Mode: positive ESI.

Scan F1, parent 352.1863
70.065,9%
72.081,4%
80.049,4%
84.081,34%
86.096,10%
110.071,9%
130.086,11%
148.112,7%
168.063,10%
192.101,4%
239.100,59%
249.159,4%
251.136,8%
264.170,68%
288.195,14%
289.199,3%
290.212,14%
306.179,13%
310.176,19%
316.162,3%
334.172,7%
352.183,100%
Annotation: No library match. No confident formula. Neutral losses: C2H2O to 310.176. By mass alone: 148.112 C10H14N+, 110.071 C5H8N3+, 86.096 C5H12N+, 84.081 C5H10N+, 80.049 C5H6N+, 72.081 C4H10N+, 70.065 C4H8N+. RT 166 s.

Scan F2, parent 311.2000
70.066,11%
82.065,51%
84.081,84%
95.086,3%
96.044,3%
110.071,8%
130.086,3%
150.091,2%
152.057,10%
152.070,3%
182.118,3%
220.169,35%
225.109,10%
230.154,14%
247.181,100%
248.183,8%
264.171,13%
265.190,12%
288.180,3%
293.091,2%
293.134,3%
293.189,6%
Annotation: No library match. No confident formula. By mass alone: 110.071 C5H8N3+, 84.081 C5H10N+, 82.065 C5H8N+, 70.066 C4H8N+. RT 167 s.

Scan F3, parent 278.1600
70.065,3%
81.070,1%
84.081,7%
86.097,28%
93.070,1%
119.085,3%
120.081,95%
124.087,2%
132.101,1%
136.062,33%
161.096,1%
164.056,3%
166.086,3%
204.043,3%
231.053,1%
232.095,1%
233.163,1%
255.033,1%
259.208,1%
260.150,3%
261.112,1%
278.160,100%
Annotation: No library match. No confident formula. By mass alone: 136.062 C5H6N5+, 86.097 C5H12N+, 84.081 C5H10N+. RT 163 s.

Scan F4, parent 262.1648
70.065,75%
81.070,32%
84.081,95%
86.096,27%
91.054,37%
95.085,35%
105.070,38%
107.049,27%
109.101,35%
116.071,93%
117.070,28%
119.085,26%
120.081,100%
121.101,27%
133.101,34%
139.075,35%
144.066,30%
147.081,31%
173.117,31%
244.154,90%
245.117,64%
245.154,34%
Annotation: Tentative composition C12H24NO5+. RT 162 s.
Assigned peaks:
m/z 70.065 C4H8N+
m/z 81.070 C6H9+
m/z 84.081 C5H10N+
m/z 86.096 C5H12N+
m/z 91.054 C7H7+
m/z 95.085 C7H11+
m/z 105.070 C8H9+
m/z 107.049 C7H7O+
m/z 109.101 C8H13+
m/z 116.071 C5H10NO2+
m/z 117.070 C9H9+
m/z 119.085 C9H11+
m/z 120.081 C8H10N+
m/z 121.101 C9H13+
m/z 133.101 C10H13+
m/z 139.075 C8H11O2+
m/z 144.066 C6H10NO3+
m/z 147.081 C10H11O+
m/z 173.117 C9H17O3+ loss of C3H7NO2
m/z 244.154 C12H22NO4+ loss of H2O

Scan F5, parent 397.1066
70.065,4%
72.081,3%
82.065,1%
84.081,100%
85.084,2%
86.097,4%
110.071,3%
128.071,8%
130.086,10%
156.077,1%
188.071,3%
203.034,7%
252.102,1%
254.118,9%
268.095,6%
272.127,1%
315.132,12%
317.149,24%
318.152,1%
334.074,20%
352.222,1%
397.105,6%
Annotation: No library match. Ranked ion formulas (unconfirmed): C17H21N2O7S+, score 0.15. Neutral losses: SO3 to 317.149. By mass alone: 130.086 C6H12NO2+, 128.071 C6H10NO2+, 84.081 C5H10N+. RT 164 s.

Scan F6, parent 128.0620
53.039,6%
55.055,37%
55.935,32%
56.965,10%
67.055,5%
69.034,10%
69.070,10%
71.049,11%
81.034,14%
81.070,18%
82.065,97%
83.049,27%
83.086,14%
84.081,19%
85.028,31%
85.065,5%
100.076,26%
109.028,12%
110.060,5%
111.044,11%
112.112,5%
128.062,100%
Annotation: Reads as inorganic or metal-containing ion. A better scan would help confirm this. RT 163 s.

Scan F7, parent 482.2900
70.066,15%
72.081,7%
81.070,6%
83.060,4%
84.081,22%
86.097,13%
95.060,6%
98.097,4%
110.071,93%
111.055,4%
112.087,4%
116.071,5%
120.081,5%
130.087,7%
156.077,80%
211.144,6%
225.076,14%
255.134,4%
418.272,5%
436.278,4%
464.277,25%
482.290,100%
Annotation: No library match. No confident formula. By mass alone: 156.077 C6H10N3O2+, 130.087 C6H12NO2+, 116.071 C5H10NO2+, 110.071 C5H8N3+, 95.060 C5H7N2+, 86.097 C5H12N+, 84.081 C5H10N+, 81.070 C6H9+, 72.081 C4H10N+, 70.066 C4H8N+. RT 166 s.

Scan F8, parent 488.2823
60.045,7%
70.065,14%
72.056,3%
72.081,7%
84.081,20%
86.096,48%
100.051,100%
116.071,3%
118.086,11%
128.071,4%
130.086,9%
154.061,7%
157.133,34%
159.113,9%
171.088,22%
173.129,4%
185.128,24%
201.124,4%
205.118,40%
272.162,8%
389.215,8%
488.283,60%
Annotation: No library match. No confident formula. By mass alone: 171.088 C6H11N4O2+, 159.113 C7H15N2O2+, 157.133 C8H17N2O+, 154.061 C6H8N3O2+, 130.086 C6H12NO2+, 118.086 C5H12NO2+, 100.051 C3H6N3O+, 86.096 C5H12N+, 84.081 C5H10N+, 72.081 C4H10N+, 70.065 C4H8N+, 60.045 C2H6NO+. RT 167 s.

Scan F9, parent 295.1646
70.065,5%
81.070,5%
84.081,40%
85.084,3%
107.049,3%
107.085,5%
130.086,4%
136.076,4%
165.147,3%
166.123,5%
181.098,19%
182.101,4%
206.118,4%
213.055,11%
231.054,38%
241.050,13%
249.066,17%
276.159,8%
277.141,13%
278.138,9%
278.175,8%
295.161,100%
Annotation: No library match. No confident formula. Neutral losses: NH3 to 278.138, C5H7NO3 to 166.123. By mass alone: 166.123 C10H16NO+, 136.076 C8H10NO+, 130.086 C6H12NO2+, 107.085 C8H11+, 107.049 C7H7O+, 84.081 C5H10N+, 81.070 C6H9+, 70.065 C4H8N+. RT 163 s.

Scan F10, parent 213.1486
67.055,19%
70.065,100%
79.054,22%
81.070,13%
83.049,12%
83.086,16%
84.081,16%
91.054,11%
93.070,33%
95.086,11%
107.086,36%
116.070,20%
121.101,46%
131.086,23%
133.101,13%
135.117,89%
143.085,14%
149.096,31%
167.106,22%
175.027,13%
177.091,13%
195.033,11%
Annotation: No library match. No confident formula. Neutral losses: C2H6O to 167.106. By mass alone: 135.117 C10H15+, 121.101 C9H13+, 107.086 C8H11+, 95.086 C7H11+, 93.070 C7H9+, 83.086 C6H11+, 83.049 C5H7O+, 81.070 C6H9+, 79.054 C6H7+, 67.055 C5H7+. RT 161 s.

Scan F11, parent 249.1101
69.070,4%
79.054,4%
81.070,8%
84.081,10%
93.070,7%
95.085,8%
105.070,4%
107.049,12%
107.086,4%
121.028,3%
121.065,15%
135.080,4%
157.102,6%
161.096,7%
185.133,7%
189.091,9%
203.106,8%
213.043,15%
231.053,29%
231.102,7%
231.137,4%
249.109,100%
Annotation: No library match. No confident formula. By mass alone: 135.080 C9H11O+, 121.065 C8H9O+, 107.086 C8H11+, 107.049 C7H7O+, 105.070 C8H9+, 95.085 C7H11+, 93.070 C7H9+, 84.081 C5H10N+, 81.070 C6H9+, 79.054 C6H7+, 69.070 C5H9+. RT 162 s.

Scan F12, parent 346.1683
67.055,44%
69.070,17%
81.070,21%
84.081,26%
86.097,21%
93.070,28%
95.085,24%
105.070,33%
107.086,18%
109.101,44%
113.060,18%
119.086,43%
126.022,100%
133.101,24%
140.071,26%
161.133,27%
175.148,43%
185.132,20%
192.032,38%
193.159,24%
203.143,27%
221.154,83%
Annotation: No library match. Ranked ion formulas (unconfirmed): C16H28NO5S+, score 0.84. The first would be C16H27NO5S as [M+H]+. Under C16H28NO5S+: fragment formulas: 221.154 C14H21O2+, 203.143 C14H19O+, 193.159 C13H21O+, 192.032 C6H10NO4S+, 185.132 C14H17+, 175.148 C13H19+, 161.133 C12H17+, 140.071 C7H10NO2+, 133.101 C10H13+, 126.022 C2H8NO3S+, 119.086 C9H11+, 113.060 C6H9O2+, 109.101 C8H13+, 107.086 C8H11+, 105.070 C8H9+, 95.085 C7H11+, 93.070 C7H9+, 86.097 C5H12N+, 84.081 C5H10N+, 81.070 C6H9+, 69.070 C5H9+, 67.055 C5H7+. RT 165 s.

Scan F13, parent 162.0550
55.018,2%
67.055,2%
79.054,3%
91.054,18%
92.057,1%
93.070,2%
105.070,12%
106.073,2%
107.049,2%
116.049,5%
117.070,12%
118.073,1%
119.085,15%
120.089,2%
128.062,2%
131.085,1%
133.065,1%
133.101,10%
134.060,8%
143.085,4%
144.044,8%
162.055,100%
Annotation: Ion C9H8NO2+, likely [M+H]+ of C9H7NO2; structure open. RT 165 s.

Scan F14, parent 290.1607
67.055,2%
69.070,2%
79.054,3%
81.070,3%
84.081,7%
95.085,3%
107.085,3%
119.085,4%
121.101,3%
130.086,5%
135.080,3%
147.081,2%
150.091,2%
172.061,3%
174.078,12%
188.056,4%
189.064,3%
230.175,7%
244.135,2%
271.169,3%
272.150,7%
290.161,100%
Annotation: Tentative composition C14H20N5O2+. RT 166 s.
Assigned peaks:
m/z 67.055 C5H7+
m/z 69.070 C5H9+
m/z 79.054 C6H7+
m/z 81.070 C6H9+
m/z 84.081 C5H10N+
m/z 95.085 C7H11+
m/z 107.085 C8H11+
m/z 119.085 C9H11+
m/z 121.101 C9H13+
m/z 130.086 C6H12NO2+
m/z 135.080 C9H11O+
m/z 147.081 C10H11O+
m/z 150.091 C9H12NO+
m/z 172.061 C8H6N5+
m/z 174.078 C8H8N5+
m/z 188.056 C8H6N5O+
m/z 189.064 C8H7N5O+•
m/z 272.150 C14H18N5O+ loss of H2O
m/z 290.161 C14H20N5O2+ (precursor)

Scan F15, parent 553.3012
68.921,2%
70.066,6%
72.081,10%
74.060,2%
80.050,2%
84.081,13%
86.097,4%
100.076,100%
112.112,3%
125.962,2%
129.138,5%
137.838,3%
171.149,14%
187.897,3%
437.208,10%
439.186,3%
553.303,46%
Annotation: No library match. Ranked ion formulas (unconfirmed): C30H41N4O6+, score 0.14. By mass alone: 171.149 C9H19N2O+, 129.138 C7H17N2+, 100.076 C5H10NO+, 84.081 C5H10N+, 72.081 C4H10N+, 70.066 C4H8N+. RT 163 s.

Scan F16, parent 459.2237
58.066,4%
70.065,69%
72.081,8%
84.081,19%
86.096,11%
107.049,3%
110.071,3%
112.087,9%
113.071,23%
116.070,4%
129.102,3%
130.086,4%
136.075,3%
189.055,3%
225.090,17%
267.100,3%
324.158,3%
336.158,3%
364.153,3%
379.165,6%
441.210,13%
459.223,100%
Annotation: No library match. Ranked ion formulas (unconfirmed): C23H31N4O6+, score 0.75. The first would be C23H30N4O6 as [M+H]+. Under C23H31N4O6+: assigned ions: 379.165 C22H23N2O4+, 225.090 C15H13O2+, 130.086 C6H12NO2+, 116.070 C5H10NO2+, 113.071 C5H9N2O+, 112.087 C5H10N3+, 110.071 C5H8N3+, 107.049 C7H7O+, 86.096 C5H12N+, 84.081 C5H10N+, 72.081 C4H10N+, 70.065 C4H8N+, 58.066 C3H8N+. RT 161 s.

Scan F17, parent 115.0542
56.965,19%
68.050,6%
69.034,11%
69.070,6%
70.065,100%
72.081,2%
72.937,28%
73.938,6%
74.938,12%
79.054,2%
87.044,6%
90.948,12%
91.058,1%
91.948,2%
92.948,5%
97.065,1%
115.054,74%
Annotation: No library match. No confident formula. RT 160 s.

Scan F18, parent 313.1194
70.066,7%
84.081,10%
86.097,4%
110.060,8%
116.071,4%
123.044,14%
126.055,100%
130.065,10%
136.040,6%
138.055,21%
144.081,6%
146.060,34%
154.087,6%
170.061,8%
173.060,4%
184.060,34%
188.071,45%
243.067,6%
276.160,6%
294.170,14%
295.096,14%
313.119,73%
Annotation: Ion C17H17N2O4+, likely [M+H]+ of C17H16N2O4; structure open. RT 165 s.
Assigned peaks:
m/z 70.066 C4H8N+
m/z 84.081 C5H10N+
m/z 110.060 C6H8NO+
m/z 116.071 C5H10NO2+
m/z 123.044 C7H7O2+
m/z 126.055 C6H8NO2+
m/z 130.065 C9H8N+
m/z 136.040 C7H6NO2+
m/z 138.055 C7H8NO2+
m/z 144.081 C10H10N+
m/z 146.060 C9H8NO+
m/z 154.087 C8H12NO2+
m/z 170.061 C11H8NO+
m/z 173.060 C11H9O2+
m/z 184.060 C8H10NO4+
m/z 188.071 C11H10NO2+
m/z 313.119 C17H17N2O4+ (precursor)
Structure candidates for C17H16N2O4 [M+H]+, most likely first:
Calipyridone C, Cc1cc(O)cc(=O)n1C(Cc1c[nH]c2ccccc12)C(=O)O: 18%
2-(2,6-dihydroxyanilino)-3-(1H-indol-3-yl)propanoic acid, O=C(O)C(Cc1c[nH]c2ccccc12)Nc1c(O)cccc1O: 6%
Cc1ccc(C(=O)NC(Cc2c[nH]c3ccccc23)C(=O)O)o1: 5%
something else: 71%

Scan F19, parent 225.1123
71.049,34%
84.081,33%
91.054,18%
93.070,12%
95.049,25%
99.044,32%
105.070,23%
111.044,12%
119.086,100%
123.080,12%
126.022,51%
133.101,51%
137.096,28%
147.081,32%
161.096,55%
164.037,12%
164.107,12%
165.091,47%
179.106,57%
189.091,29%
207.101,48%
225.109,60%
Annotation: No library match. No confident formula. Neutral losses: H2O to 207.101, CH2O2 to 179.106, C2H4O2 to 165.091, CH2O2 + H2O to 161.096. By mass alone: 137.096 C9H13O+, 133.101 C10H13+, 123.080 C8H11O+, 119.086 C9H11+, 111.044 C6H7O2+, 105.070 C8H9+, 99.044 C5H7O2+, 95.049 C6H7O+, 93.070 C7H9+, 91.054 C7H7+, 84.081 C5H10N+, 71.049 C4H7O+. RT 164 s.

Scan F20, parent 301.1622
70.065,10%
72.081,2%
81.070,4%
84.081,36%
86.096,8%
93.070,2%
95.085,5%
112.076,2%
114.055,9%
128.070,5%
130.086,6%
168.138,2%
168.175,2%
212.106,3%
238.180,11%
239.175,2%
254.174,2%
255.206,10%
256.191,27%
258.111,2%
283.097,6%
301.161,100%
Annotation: Tentative composition C11H21N6O4+. The call may need more than this one scan. RT 165 s.
Assigned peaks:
m/z 70.065 C4H8N+
m/z 72.081 C4H10N+
m/z 81.070 C6H9+
m/z 84.081 C5H10N+
m/z 86.096 C5H12N+
m/z 93.070 C7H9+
m/z 95.085 C7H11+
m/z 112.076 C6H10NO+
m/z 114.055 C5H8NO2+
m/z 128.070 C6H10NO2+
m/z 130.086 C6H12NO2+
m/z 301.161 C11H21N6O4+ (precursor)

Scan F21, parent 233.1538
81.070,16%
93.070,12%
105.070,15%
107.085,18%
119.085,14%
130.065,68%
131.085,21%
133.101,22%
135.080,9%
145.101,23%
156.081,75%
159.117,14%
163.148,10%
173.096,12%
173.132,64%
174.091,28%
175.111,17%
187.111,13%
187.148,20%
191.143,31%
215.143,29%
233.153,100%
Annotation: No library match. No confident formula. Neutral losses: H2O to 215.143, C2H2O to 191.143, CH2O2 to 187.148, C2H4O2 to 173.132. By mass alone: 173.132 C13H17+, 163.148 C12H19+, 159.117 C12H15+, 145.101 C11H13+, 135.080 C9H11O+, 133.101 C10H13+, 131.085 C10H11+, 119.085 C9H11+, 107.085 C8H11+, 105.070 C8H9+, 93.070 C7H9+, 81.070 C6H9+. RT 165 s.

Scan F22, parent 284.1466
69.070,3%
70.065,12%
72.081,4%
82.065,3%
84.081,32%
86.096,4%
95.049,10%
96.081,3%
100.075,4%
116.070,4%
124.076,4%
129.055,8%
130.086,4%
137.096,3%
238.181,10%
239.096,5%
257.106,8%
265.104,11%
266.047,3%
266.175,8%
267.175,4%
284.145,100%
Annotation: Tentative composition C12H23NNaO5+. Another ion of the same compound would help confirm this. RT 162 s.
Assigned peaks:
m/z 69.070 C5H9+
m/z 70.065 C4H8N+
m/z 72.081 C4H10N+
m/z 82.065 C5H8N+
m/z 84.081 C5H10N+
m/z 86.096 C5H12N+
m/z 95.049 C6H7O+
m/z 96.081 C6H10N+
m/z 100.075 C5H10NO+
m/z 116.070 C5H10NO2+
m/z 124.076 C7H10NO+
m/z 129.055 C6H9O3+
m/z 130.086 C6H12NO2+
m/z 137.096 C9H13O+
m/z 284.145 C12H23NNaO5+ (precursor)

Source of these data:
Source: Mus musculus
Acquired on: Q Exactive
Run details: strain: C57BL/6N; extract: methanol-water (1:1); material: stool; latitude and longitude as deposited: 42.06 N, 87.67 W; method: C18 reverse phase, positive mode, Q Exactive; time: post stress; sleep: ad libitum; treatment: MV
Study: ONR Primary - Stool
Keywords: sleep, GNPS, ONR, Stool, Metabolomics
